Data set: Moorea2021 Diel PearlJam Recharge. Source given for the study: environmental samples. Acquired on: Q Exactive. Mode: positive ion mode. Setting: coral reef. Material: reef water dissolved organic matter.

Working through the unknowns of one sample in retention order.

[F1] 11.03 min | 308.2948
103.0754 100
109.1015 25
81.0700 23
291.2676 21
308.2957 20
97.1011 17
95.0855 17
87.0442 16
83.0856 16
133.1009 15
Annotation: Neutral losses: NH3 to 291.2676. Tentative composition C20H38NO+.

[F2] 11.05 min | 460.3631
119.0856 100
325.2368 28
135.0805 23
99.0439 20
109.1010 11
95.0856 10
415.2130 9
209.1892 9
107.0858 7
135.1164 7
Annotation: Tentative composition C25H50NO6+. This ion alone may not settle the call.

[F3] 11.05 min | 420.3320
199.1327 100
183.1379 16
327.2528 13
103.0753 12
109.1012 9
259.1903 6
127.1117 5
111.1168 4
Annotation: Tentatively Bis(2-butoxyethyl) decanedioate, CCCCOCCOC(=O)CCCCCCCCC(=O)OCCOCCCC or a related isomer (C22H42O6, [M+NH4]+).
